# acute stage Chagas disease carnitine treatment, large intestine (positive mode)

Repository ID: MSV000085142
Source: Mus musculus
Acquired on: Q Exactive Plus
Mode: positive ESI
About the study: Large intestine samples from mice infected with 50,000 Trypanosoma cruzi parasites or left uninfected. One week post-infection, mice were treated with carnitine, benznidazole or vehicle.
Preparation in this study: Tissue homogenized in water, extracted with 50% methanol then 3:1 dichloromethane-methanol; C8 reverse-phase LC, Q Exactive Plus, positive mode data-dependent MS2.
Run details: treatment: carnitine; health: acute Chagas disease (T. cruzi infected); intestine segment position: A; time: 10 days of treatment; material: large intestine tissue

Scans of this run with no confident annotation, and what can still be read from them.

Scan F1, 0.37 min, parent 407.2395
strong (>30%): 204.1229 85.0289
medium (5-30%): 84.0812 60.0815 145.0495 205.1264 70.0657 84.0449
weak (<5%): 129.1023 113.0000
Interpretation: Likely Acetylcarnitine, CC(=O)OC(CC(=O)O)C[N+](C)(C)C (C9H17NO4, [2M+H]+). Another ion of the same compound would help confirm this.

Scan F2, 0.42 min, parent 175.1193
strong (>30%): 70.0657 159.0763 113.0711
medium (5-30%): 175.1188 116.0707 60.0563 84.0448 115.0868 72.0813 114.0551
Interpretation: Fragments: 116.0707 C5H10NO2+, 113.0711 C5H9N2O+, 70.0657 C4H8N+. Likely Arginine, NC(N)=NCCCC(N)C(=O)O (C6H14N4O2, [M+H]+). Likely class: Carboxylic acids and derivatives.
Chance of each structure for C6H14N4O2 [M+H]+: Arginine, NC(N)=NCCCC(N)C(=O)O (87%); something else (13%)

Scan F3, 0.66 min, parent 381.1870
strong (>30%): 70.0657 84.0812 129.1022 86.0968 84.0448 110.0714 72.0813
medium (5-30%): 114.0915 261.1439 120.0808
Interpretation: Low-mass fragments fit 120.0808 C8H10N+, 110.0714 C5H8N3+, 86.0968 C5H12N+, 84.0812 C5H10N+, 84.0448 C4H6NO+, 72.0813 C4H10N+, 70.0657 C4H8N+. Possible markers: 120.0808 (phenylalanine immonium), 110.0714 (histidine immonium), 86.0968 (leucine or isoleucine immonium). Tentative formulas, best first: C15H29N2O9+ (94% of fragment height).

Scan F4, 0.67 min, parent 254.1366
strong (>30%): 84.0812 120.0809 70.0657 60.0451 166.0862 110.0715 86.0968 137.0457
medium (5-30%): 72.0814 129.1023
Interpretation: Tentatively the lipid CAR 4:0 (C11H21NO4, [M+Na]+). Another ion of the same compound would help confirm this.

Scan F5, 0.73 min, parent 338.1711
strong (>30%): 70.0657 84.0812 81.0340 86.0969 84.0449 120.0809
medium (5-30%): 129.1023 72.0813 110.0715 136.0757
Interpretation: Peaks explained: 120.0809 C8H10N+, 86.0969 C5H12N+, 84.0812 C5H10N+, 84.0449 C4H6NO+, 81.0340 C5H5O+, 70.0657 C4H8N+. Tentative composition C16H24N3O5+.

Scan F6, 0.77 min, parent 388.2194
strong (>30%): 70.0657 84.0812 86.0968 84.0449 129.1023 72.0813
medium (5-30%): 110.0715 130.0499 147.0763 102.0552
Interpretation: Tentative composition C16H30N5O6+. Another ion of the same compound would help confirm this.

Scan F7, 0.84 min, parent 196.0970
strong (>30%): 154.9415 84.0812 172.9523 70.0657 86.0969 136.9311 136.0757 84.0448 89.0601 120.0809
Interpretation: Precursor loses C2H4O2 to 136.0757. Tentative composition C10H14NO3+. Another ion of the same compound would help confirm this.

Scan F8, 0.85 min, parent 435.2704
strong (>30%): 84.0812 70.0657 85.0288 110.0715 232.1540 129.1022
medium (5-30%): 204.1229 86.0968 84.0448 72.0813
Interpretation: Low-mass fragments fit 110.0715 C5H8N3+, 86.0968 C5H12N+, 85.0288 C4H5O2+, 84.0812 C5H10N+, 84.0448 C4H6NO+, 72.0813 C4H10N+, 70.0657 C4H8N+. Possible markers: 110.0715 (histidine immonium), 86.0968 (leucine or isoleucine immonium), 84.0812 (lysine or pipecolate immonium).

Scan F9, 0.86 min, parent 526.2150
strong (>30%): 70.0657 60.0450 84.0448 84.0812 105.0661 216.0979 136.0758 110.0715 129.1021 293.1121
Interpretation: Low-mass fragments fit 110.0715 C5H8N3+, 105.0661 C3H9N2O2+, 84.0812 C5H10N+, 84.0448 C4H6NO+, 70.0657 C4H8N+, 60.0450 C2H6NO+. Possible markers: 110.0715 (histidine immonium), 84.0812 (lysine or pipecolate immonium), 84.0448 (glutamate or glutamine fragment).

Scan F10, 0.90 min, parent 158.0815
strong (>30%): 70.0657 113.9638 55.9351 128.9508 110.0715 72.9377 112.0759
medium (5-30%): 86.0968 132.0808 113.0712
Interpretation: Precursor loses CH2O2 to 112.0759. Peaks explained: 112.0759 C6H10NO+, 70.0657 C4H8N+. Tentative composition C7H12NO3+. Some main peaks are unassigned, so the spectrum may be mixed.

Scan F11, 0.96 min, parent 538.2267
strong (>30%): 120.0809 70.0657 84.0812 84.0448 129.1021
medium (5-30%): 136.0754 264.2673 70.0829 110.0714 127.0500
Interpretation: Low-mass fragments fit 127.0500 C5H7N2O2+, 120.0809 C8H10N+, 110.0714 C5H8N3+, 84.0812 C5H10N+, 84.0448 C4H6NO+, 70.0657 C4H8N+. Possible markers: 120.0809 (phenylalanine immonium), 110.0714 (histidine immonium), 84.0812 (lysine or pipecolate immonium).

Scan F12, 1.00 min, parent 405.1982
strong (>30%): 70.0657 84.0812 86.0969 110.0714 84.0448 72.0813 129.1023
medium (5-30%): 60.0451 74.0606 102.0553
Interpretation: Fragments: 84.0812 C5H10N+, 70.0657 C4H8N+. Likely formula C16H28N4O8 ([M+H]+, ion C16H29N4O8+). Likely class: Polypeptides.

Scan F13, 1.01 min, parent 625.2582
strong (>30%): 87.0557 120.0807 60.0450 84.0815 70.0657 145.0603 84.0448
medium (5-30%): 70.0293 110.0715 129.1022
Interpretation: Low-mass fragments fit 145.0603 C5H9N2O3+, 120.0807 C8H10N+, 87.0557 C3H7N2O+, 84.0815 C5H10N+, 84.0448 C4H6NO+, 70.0657 C4H8N+, 70.0293 C3H4NO+, 60.0450 C2H6NO+. Possible markers: 120.0807 (phenylalanine immonium), 84.0815 (lysine or pipecolate immonium), 84.0448 (glutamate or glutamine fragment).

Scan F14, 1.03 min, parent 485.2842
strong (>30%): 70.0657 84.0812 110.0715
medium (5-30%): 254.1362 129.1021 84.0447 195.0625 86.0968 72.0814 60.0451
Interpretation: Low-mass fragments fit 86.0968 C5H12N+, 84.0812 C5H10N+, 84.0447 C4H6NO+, 72.0814 C4H10N+, 70.0657 C4H8N+, 60.0451 C2H6NO+. Possible markers: 86.0968 (leucine or isoleucine immonium), 84.0812 (lysine or pipecolate immonium), 84.0447 (glutamate or glutamine fragment).

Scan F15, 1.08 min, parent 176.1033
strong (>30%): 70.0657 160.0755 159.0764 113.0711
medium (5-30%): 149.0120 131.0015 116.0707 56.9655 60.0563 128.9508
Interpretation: Precursor loses NH3 to 159.0764. [M+H]+ of C6H13N3O3; best candidate, uncertain: Citrulline, NC(=O)NCCCC(N)C(=O)O. Likely class: Carboxylic acids and derivatives. A better scan would help confirm this.
Chance of each structure for C6H13N3O3 [M+H]+: Citrulline, NC(=O)NCCCC(N)C(=O)O (65%); something else (35%)

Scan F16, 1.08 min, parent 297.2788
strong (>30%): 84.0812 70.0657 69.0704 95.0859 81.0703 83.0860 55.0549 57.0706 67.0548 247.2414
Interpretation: Low-mass fragments fit 95.0859 C7H11+, 84.0812 C5H10N+, 83.0860 C6H11+, 81.0703 C6H9+, 70.0657 C4H8N+, 69.0704 C5H9+, 57.0706 C4H9+, 55.0549 C4H7+. Possible markers: 84.0812 (lysine or pipecolate immonium), 70.0657 (proline immonium).

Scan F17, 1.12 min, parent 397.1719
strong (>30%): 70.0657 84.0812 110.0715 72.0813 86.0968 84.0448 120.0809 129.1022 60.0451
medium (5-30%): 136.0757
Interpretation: Low-mass fragments fit 120.0809 C8H10N+, 110.0715 C5H8N3+, 86.0968 C5H12N+, 84.0812 C5H10N+, 84.0448 C4H6NO+, 72.0813 C4H10N+, 70.0657 C4H8N+, 60.0451 C2H6NO+. Possible markers: 120.0809 (phenylalanine immonium), 110.0715 (histidine immonium), 86.0968 (leucine or isoleucine immonium). Tentative formulas, best first: C17H25N4O7+ (93% of fragment height).

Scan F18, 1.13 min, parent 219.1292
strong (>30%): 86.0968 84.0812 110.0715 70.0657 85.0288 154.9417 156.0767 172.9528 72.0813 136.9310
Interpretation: Low-mass fragments fit 86.0968 C5H12N+, 84.0812 C5H10N+, 72.0813 C4H10N+, 70.0657 C4H8N+. Possible markers: 86.0968 (leucine or isoleucine immonium), 84.0812 (lysine or pipecolate immonium), 70.0657 (proline immonium).

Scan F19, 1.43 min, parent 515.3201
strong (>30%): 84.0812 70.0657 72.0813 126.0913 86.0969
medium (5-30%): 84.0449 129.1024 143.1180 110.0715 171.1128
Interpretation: Peaks explained: 84.0812 C5H10N+, 70.0657 C4H8N+. Tentative composition C23H43N6O7+.

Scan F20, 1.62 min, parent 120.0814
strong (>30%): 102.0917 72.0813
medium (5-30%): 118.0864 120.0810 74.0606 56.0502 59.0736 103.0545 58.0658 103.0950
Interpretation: Main product ions: 103.0545 C8H7+, 56.0502 C3H6N+. Composition C8H10N+; not identified further.

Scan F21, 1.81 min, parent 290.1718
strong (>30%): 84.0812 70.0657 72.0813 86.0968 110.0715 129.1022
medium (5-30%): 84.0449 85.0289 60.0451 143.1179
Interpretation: Assigned ions: 84.0812 C5H10N+, 72.0813 C4H10N+, 70.0657 C4H8N+. Tentative composition C12H24N3O5+.

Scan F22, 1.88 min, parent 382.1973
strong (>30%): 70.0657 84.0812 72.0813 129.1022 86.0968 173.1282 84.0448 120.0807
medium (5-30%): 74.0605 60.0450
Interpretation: Peaks explained: 84.0812 C5H10N+, 70.0657 C4H8N+. Tentatively Val-Thr-Tyr, CC(C)C(N)C(=O)NC(C(=O)NC(Cc1ccc(O)cc1)C(=O)O)C(C)O or a related isomer (C18H27N3O6, [M+H]+).
Chance of each structure for C18H27N3O6 [M+H]+: Val-Thr-Tyr, CC(C)C(N)C(=O)NC(C(=O)NC(Cc1ccc(O)cc1)C(=O)O)C(C)O (10%); Thr-Val-Tyr, CC(C)C(NC(=O)C(N)C(C)O)C(=O)NC(Cc1ccc(O)cc1)C(=O)O (5%); something else (85%)

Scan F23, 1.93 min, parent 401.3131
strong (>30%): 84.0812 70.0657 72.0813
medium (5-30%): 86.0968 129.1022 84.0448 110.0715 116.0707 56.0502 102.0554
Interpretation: Tentative composition C20H41N4O4+.

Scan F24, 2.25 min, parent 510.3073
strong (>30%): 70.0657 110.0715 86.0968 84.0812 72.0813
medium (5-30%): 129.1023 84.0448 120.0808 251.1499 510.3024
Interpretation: Low-mass fragments fit 120.0808 C8H10N+, 110.0715 C5H8N3+, 86.0968 C5H12N+, 84.0812 C5H10N+, 84.0448 C4H6NO+, 72.0813 C4H10N+, 70.0657 C4H8N+. Possible markers: 120.0808 (phenylalanine immonium), 110.0715 (histidine immonium), 86.0968 (leucine or isoleucine immonium).

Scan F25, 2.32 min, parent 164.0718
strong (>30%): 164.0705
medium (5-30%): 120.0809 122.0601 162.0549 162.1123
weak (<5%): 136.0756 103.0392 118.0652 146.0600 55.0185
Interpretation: Fragments: 136.0756 C8H10NO+, 122.0601 C7H8NO+, 120.0809 C8H10N+, 118.0652 C8H8N+. Likely formula C9H9NO2 ([M+H]+, ion C9H10NO2+).

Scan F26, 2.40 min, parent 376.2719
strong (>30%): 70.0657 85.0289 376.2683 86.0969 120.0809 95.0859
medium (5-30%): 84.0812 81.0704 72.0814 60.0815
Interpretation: Low-mass fragments fit 120.0809 C8H10N+, 95.0859 C7H11+, 86.0969 C5H12N+, 85.0289 C4H5O2+, 84.0812 C5H10N+, 81.0704 C6H9+, 72.0814 C4H10N+, 70.0657 C4H8N+. Possible markers: 120.0809 (phenylalanine immonium), 86.0969 (leucine or isoleucine immonium), 85.0289 (the acylcarnitine marker).

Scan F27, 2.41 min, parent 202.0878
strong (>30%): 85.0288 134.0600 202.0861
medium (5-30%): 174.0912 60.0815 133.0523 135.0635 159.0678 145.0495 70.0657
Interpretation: Low-mass fragments fit 70.0657 C4H8N+, 60.0815 C3H10N+.

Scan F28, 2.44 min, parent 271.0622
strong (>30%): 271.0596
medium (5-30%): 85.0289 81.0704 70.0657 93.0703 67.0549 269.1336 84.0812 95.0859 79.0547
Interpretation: Low-mass fragments fit 95.0859 C7H11+, 93.0703 C7H9+, 85.0289 C4H5O2+, 81.0704 C6H9+, 79.0547 C6H7+, 70.0657 C4H8N+, 67.0549 C5H7+. Possible markers: 70.0657 (proline immonium).

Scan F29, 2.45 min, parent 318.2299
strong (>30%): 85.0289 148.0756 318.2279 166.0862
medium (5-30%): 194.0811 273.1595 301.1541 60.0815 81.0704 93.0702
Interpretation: Low-mass fragments fit 93.0702 C7H9+, 85.0289 C4H5O2+, 81.0704 C6H9+, 60.0815 C3H10N+. Possible markers: 85.0289 (the acylcarnitine marker).

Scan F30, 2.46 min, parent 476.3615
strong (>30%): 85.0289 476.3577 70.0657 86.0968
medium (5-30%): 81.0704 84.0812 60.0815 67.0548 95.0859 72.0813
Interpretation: Main product ions: 85.0289 C4H5O2+, 70.0657 C4H8N+. Tentatively the lipid CAR 18:0;O3 (C25H49NO7, [M+H]+).
